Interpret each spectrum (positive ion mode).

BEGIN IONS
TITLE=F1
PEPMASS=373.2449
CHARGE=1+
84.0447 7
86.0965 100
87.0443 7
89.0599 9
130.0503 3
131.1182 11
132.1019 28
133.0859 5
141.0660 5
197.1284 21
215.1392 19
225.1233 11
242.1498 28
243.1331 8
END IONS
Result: Fragments: 242.1498 C11H20N3O3+, 225.1233 C11H17N2O3+, 215.1392 C10H19N2O3+, 197.1284 C10H17N2O2+, 132.1019 C6H14NO2+, 86.0965 C5H12N+. [M+H]+ of C17H32N4O5; a weak lead is Gln-Leu-Ile, CCC(C)C(NC(=O)C(CC(C)C)NC(=O)C(N)CCC(N)=O)C(=O)O or something close to it. Confidence 0.51. tR 118 s.

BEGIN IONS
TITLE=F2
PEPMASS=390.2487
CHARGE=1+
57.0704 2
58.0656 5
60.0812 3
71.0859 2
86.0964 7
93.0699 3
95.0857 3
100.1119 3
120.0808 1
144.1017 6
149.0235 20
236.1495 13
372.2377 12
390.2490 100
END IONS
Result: Precursor loses H2O to 372.2377. Tentative composition C19H36NO7+. The call may need more than this one scan. Confidence 0.57. tR 118 s.

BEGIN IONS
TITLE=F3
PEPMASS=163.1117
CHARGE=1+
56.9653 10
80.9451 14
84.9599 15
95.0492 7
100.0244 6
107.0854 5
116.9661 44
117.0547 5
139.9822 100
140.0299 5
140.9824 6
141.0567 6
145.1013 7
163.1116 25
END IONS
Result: Tentative composition C11H15O+. This scan alone may not settle the call. Much of the strong signal is not assigned to this ion. tR 118 s.

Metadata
Source given for the study: environmental samples
Acquired on: Q Exactive
Preparation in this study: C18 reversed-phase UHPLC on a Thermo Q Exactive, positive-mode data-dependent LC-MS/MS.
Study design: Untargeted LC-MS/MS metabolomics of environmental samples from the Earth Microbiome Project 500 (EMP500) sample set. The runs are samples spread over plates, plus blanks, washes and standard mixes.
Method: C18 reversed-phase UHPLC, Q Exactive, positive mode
Dataset: EMP 500 Metabolomics
MassIVE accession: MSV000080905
